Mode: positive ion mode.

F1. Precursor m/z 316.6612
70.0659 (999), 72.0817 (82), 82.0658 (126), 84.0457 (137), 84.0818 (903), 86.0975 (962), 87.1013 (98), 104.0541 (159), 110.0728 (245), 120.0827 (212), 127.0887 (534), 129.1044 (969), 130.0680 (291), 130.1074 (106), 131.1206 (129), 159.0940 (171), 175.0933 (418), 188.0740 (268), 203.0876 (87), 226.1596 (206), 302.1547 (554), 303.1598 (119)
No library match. No confident formula. Small ions: 86.0975 C5H12N+, 84.0818 C5H10N+, 84.0457 C4H6NO+, 82.0658 C5H8N+, 72.0817 C4H10N+, 70.0659 C4H8N+. Eluted at 119 s.

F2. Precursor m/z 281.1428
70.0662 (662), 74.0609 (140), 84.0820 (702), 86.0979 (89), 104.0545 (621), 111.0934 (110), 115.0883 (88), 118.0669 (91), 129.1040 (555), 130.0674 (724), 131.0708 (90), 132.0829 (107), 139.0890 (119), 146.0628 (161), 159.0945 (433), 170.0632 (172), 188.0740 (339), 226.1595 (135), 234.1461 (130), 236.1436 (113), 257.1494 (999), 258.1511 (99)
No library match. No confident formula. Small ions: 84.0820 C5H10N+, 74.0609 C3H8NO+, 70.0662 C4H8N+. Eluted at 120 s.

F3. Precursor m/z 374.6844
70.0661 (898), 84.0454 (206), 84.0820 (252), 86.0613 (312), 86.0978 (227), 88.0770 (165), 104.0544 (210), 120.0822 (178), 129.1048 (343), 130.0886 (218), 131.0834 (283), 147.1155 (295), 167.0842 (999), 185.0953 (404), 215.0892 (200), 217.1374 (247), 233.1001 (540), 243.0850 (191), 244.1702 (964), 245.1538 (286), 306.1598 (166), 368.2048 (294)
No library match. No confident formula. Small ions: 88.0770 C4H10NO+, 86.0613 C4H8NO+, 84.0820 C5H10N+, 84.0454 C4H6NO+, 70.0661 C4H8N+. Eluted at 120 s.

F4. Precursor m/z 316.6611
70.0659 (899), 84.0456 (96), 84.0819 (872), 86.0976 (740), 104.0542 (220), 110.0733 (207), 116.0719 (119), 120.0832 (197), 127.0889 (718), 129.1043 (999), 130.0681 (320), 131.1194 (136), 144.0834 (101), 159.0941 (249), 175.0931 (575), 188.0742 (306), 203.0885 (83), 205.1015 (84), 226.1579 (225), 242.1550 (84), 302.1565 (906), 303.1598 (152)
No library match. No confident formula. Small ions: 116.0719 C5H10NO2+, 86.0976 C5H12N+, 84.0819 C5H10N+, 84.0456 C4H6NO+, 70.0659 C4H8N+. Eluted at 120 s.

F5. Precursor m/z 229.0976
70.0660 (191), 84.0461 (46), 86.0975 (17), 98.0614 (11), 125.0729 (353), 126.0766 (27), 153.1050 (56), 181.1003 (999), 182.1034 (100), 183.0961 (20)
The ion is C10H17N2O2S+. Eluted at 120 s.

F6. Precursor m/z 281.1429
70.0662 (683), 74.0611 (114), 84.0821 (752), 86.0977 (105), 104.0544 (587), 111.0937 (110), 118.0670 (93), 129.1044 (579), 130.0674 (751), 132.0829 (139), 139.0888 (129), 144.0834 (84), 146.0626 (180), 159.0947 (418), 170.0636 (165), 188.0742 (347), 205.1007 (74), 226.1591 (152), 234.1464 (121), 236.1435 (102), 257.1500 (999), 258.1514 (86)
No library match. No confident formula. Small ions: 86.0977 C5H12N+, 84.0821 C5H10N+, 74.0611 C3H8NO+, 70.0662 C4H8N+. Eluted at 121 s.

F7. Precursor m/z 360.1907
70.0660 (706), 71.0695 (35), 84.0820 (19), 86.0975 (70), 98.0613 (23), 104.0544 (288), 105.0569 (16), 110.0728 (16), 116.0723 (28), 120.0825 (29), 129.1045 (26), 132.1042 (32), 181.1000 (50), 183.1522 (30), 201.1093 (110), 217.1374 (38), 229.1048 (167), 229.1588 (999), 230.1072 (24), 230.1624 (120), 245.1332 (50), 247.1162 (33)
Ion formula probably C19H26N3O4+. Possibly formed in the source. Eluted at 121 s.
Assigned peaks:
m/z 70.0660 C4H8N+
m/z 86.0975 C5H12N+
m/z 181.1000 C14H13+

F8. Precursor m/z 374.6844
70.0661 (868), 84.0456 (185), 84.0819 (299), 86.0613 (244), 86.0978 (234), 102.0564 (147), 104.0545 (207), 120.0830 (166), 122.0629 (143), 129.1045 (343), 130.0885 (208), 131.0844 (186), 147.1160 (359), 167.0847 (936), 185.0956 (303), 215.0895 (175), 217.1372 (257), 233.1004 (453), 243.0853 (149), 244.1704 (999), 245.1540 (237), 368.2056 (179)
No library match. No confident formula. Small ions: 86.0978 C5H12N+, 86.0613 C4H8NO+, 84.0819 C5H10N+, 84.0456 C4H6NO+, 70.0661 C4H8N+. Eluted at 121 s.

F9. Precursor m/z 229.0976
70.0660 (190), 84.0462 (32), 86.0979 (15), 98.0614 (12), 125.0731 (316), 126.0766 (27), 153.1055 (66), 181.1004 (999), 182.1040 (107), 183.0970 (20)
The ion is C10H17N2O2S+. Eluted at 122 s.

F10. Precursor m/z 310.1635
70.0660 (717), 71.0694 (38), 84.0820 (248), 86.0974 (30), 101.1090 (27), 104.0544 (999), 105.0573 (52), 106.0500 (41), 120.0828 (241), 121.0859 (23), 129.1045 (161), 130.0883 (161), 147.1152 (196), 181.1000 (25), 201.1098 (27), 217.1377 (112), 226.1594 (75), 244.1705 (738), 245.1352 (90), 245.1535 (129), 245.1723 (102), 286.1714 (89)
Ion formula probably C16H24NO5+. Possibly formed in the source. Eluted at 123 s.

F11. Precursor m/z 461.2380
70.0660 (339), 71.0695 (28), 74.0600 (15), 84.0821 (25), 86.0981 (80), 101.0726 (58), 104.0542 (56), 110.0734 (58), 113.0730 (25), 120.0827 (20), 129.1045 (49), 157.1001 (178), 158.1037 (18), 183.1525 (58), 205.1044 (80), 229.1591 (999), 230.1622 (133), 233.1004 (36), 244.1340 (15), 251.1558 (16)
The ion is C20H37N4O6S+. Likely class: Carboxylic acids and derivatives. A better scan would help confirm this. Eluted at 123 s.
Assigned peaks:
m/z 70.0660 C4H8N+
m/z 157.1001 C12H13+
m/z 205.1044 C13H17S+

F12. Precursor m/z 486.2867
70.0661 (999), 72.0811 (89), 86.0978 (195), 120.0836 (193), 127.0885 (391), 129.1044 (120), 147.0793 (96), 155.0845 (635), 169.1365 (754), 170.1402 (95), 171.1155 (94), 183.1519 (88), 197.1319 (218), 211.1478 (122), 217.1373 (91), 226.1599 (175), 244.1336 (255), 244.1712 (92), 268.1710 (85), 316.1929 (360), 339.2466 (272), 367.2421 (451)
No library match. No confident formula. Small ions: 72.0811 C4H10N+, 70.0661 C4H8N+. Eluted at 123 s.

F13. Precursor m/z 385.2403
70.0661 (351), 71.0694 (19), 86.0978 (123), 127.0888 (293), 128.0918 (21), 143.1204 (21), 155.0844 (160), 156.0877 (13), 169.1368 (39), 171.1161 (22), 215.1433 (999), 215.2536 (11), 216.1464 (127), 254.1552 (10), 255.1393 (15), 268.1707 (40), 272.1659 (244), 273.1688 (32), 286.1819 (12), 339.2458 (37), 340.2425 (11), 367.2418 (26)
C18H33N4O5+; most likely C18H32N4O5 as [M+H]+. No structure assigned. A better scan would help confirm this. Eluted at 124 s.
Assigned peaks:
m/z 70.0661 C4H8N+
m/z 86.0978 C5H12N+
m/z 155.0844 C12H11+
m/z 215.1433 C15H19O+
m/z 272.1659 C17H22NO2+

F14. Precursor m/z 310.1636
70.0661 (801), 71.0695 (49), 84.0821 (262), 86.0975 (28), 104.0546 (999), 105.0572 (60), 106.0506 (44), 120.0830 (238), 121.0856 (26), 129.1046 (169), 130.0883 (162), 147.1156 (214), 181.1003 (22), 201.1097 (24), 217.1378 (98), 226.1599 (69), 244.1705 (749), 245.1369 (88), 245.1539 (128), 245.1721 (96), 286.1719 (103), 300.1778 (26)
Ion formula probably C16H24NO5+. Possibly formed in the source. Eluted at 124 s.

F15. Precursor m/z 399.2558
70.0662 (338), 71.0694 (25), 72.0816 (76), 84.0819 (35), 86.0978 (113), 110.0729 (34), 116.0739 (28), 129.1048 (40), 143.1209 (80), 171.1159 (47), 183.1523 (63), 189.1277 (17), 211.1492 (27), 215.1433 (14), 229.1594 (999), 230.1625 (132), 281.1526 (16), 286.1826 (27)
Tentatively CCC(C)C(NC(=O)C1CCCN1C(=O)C(NC(=O)C(C)N)C(C)C)C(=O)O or a related isomer (C19H34N4O5, [M+H]+). Eluted at 124 s.
Assigned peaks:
m/z 70.0662 C4H8N+
m/z 72.0816 C4H10N+
m/z 171.1159 C13H15+
Candidates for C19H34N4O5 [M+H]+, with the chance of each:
0.36 CCC(C)C(NC(=O)C1CCCN1C(=O)C(NC(=O)C(C)N)C(C)C)C(=O)O
0.03 CC(C)CC(NC(=O)C1CCCN1C(=O)C(NC(=O)C(C)N)C(C)C)C(=O)O (in silico)
0.61 not listed

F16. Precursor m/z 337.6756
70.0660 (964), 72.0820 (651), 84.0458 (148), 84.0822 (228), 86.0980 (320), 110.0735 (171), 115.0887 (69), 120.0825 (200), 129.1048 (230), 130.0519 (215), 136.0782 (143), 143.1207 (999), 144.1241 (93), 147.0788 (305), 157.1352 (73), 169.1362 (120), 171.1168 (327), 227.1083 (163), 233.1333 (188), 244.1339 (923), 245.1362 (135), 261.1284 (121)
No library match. No confident formula. Small ions: 72.0820 C4H10N+, 70.0660 C4H8N+. Eluted at 125 s.

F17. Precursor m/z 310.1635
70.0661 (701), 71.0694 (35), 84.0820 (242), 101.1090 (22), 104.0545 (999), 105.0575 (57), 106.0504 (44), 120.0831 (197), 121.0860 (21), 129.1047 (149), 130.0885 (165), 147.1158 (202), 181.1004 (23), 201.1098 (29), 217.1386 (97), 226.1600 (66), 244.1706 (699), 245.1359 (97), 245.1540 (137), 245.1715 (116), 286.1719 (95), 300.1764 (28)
Ion formula probably C16H24NO5+. Possibly formed in the source. Eluted at 125 s.

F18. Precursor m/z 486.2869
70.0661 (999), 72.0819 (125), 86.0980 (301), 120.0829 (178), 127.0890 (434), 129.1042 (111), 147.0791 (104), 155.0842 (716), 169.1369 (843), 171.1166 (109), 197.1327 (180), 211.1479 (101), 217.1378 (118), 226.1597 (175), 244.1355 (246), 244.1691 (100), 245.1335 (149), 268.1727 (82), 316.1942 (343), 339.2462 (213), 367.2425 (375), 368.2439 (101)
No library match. No confident formula. Small ions: 171.1166 C13H15+, 72.0819 C4H10N+, 70.0661 C4H8N+. Eluted at 126 s.

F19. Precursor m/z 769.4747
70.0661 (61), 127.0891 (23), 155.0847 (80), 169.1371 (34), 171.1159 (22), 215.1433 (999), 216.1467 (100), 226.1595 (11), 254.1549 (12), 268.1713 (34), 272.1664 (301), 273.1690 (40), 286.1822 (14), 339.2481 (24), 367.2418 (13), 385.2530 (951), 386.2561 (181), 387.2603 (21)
Ion formula probably C36H65N8O10+. This ion alone may not settle the call. Eluted at 126 s.
Assigned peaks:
m/z 70.0661 C4H8N+
m/z 155.0847 C12H11+
m/z 215.1433 C15H19O+

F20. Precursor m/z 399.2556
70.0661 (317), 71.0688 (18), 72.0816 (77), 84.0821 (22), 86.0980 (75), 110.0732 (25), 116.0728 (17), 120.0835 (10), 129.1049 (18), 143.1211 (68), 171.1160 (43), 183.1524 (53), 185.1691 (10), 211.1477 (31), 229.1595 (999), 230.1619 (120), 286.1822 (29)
Tentatively CCC(C)C(NC(=O)C1CCCN1C(=O)C(NC(=O)C(C)N)C(C)C)C(=O)O or a related isomer (C19H34N4O5, [M+H]+). Eluted at 127 s.
Assigned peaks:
m/z 70.0661 C4H8N+
m/z 72.0816 C4H10N+
m/z 171.1160 C13H15+
Candidates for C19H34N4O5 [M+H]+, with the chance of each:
0.36 CCC(C)C(NC(=O)C1CCCN1C(=O)C(NC(=O)C(C)N)C(C)C)C(=O)O
0.03 CC(C)CC(NC(=O)C1CCCN1C(=O)C(NC(=O)C(C)N)C(C)C)C(=O)O (in silico)
0.61 not listed

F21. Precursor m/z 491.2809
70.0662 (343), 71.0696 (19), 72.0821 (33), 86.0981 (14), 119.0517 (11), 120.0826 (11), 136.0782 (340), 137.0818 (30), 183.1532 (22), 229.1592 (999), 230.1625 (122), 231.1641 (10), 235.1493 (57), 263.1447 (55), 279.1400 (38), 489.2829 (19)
C25H39N4O6+; most likely C25H38N4O6 as [M+H]+. No structure assigned. A better scan would help confirm this. Eluted at 128 s.
Assigned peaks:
m/z 70.0662 C4H8N+
m/z 235.1493 C18H19+
m/z 263.1447 C19H19O+
Candidates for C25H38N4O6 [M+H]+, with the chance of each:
0.30 tyrosyl-l-valyl-l-prolyl-l-leucine, CC(C)CC(NC(=O)C1CCCN1C(=O)C(NC(=O)C(N)Cc1ccc(O)cc1)C(C)C)C(=O)O
0.04 CCC(C)C(NC(=O)C1CCCN1C(=O)C(NC(=O)C(N)Cc1ccc(O)cc1)C(C)C)C(=O)O (in silico)
0.66 not listed

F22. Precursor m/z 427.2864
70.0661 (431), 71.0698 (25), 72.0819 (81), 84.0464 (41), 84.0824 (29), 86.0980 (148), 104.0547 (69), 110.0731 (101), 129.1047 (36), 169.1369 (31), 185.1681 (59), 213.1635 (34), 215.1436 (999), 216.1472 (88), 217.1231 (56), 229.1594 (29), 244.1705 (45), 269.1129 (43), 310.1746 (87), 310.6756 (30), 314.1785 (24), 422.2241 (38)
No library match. No confident formula. Small ions: 72.0819 C4H10N+, 70.0661 C4H8N+. Eluted at 128 s.

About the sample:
Source: Burkholderia
MS platform: impact
Medium: LB
Time: 48 h
Extract: solid-phase extraction
Strain: Burkholderia cenocepacia J2315 hmgA variant
Genotype: hmgA variant
Data set: Burkholderia trimethoprim LB
MassIVE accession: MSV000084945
